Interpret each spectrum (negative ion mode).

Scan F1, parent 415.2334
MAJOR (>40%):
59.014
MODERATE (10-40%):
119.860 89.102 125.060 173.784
Tentative composition C21H35O8-. The spectrum may be mixed. It comes off at 2.7 min. CE 30.
Peak formulas, by exact mass: m/z 125.060 C7H9O2-; m/z 59.014 C2H3O2-

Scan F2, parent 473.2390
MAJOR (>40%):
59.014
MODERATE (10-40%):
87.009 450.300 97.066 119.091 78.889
Tentative composition C23H37O10-. This ion alone may not settle the call. The spectrum may be mixed. It comes off at 2.7 min. CE 30.
Peak formulas, by exact mass: m/z 97.066 C6H9O-; m/z 87.009 C3H3O3-; m/z 59.014 C2H3O2-

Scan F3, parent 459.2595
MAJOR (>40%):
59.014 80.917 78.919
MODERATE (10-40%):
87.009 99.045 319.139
Tentative composition C23H39O9-. This scan alone may not settle the call. The spectrum may be mixed. It comes off at 2.8 min. CE 30.
Peak formulas, by exact mass: m/z 319.139 C14H23O8-; m/z 99.045 C5H7O2-; m/z 87.009 C3H3O3-; m/z 59.014 C2H3O2-

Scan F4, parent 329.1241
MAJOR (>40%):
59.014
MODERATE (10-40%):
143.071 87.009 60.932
Tentative composition C15H21O8-. This scan alone may not settle the call. The spectrum may be mixed. It comes off at 2.8 min. CE 30.
Peak formulas, by exact mass: m/z 143.071 C7H11O3-; m/z 87.009 C3H3O3-; m/z 59.014 C2H3O2-

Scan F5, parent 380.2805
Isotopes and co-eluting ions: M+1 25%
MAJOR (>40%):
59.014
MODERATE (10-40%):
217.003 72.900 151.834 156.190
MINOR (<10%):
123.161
Tentative composition C22H38NO4-. It comes off at 2.8 min. CE 30.
Peak formulas, by exact mass: m/z 59.014 C2H3O2-

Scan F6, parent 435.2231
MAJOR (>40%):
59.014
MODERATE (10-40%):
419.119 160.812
Tentative composition C20H35O10-. The spectrum may be mixed. It comes off at 2.8 min. CE 30.
Peak formulas, by exact mass: m/z 59.014 C2H3O2-

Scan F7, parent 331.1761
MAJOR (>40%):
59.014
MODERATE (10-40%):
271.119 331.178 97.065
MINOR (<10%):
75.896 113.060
Composition C16H27O7-; not identified further. This scan alone may not settle the call. The spectrum may be mixed. It comes off at 2.8 min. CE 30.
Peak formulas, by exact mass: m/z 331.178 C16H27O7- (precursor); m/z 271.119 C13H19O6-; m/z 97.065 C6H9O-; m/z 59.014 C2H3O2-

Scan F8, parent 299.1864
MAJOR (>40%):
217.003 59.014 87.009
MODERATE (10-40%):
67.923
Tentative composition C16H27O5-. The spectrum may be mixed. It comes off at 2.8 min. CE 30.

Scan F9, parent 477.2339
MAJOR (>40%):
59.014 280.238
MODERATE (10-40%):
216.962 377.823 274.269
Tentative composition C22H37O11-. This scan alone may not settle the call. The spectrum may be mixed. It comes off at 2.8 min. CE 30.

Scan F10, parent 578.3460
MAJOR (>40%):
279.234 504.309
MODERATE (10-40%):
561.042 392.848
Tentatively the lipid LPC 18:2 (C26H50NO7P, [M+CH3COO]-). This scan alone may not settle the call. It comes off at 2.8 min. CE 30.
Peak formulas, by exact mass: m/z 504.309 C25H47NO7P-

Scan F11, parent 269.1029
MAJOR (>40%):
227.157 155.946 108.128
Tentative composition C13H17O6-. This scan alone may not settle the call. The spectrum may be mixed. It comes off at 2.8 min. CE 30.

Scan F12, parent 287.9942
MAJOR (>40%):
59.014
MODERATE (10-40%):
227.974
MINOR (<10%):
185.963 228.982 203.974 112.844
Formula candidates: C10H8Cl2N3O3- (score 0.39, explains 91%); C8H8N3O5P2- (score 0.26, explains 91%). Losses from the precursor: C2H4O2 to 227.974. It comes off at 2.8 min. CE 30.

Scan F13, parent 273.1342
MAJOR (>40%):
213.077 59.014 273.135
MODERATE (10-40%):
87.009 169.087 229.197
Tentative composition C13H21O6-. The spectrum may be mixed. It comes off at 2.8 min. CE 30.
Peak formulas, by exact mass: m/z 273.135 C13H21O6- (precursor); m/z 213.077 C10H13O5-; m/z 169.087 C9H13O3-; m/z 87.009 C3H3O3-; m/z 59.014 C2H3O2-

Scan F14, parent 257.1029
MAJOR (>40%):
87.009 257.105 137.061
Ion C12H17O6-, likely [M-H]- of C12H18O6; structure open. The spectrum may be mixed. It comes off at 2.8 min. CE 30.
Peak formulas, by exact mass: m/z 257.105 C12H17O6- (precursor); m/z 137.061 C8H9O2-; m/z 87.009 C3H3O3-

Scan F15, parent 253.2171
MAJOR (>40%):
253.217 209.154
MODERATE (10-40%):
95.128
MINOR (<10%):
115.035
Ion C16H29O2-, likely [M-H]- of C16H30O2; structure open. The spectrum may be mixed. It comes off at 2.8 min. CE 30.
Peak formulas, by exact mass: m/z 253.217 C16H29O2- (precursor); m/z 209.154 C13H21O2-

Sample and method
Species: Caenorhabditis elegans
Acquired on: Thermo Orbitrap ID-X Tribrid
Method: negative mode lipidomics, C18
Genotype: wild type
Material: whole worms (day 1 adults)
Time: day 1 adult
Medium: NGM plates with OP50, 51 mM NaCl
Sample: sample source: C.Elegans tissue
Dataset: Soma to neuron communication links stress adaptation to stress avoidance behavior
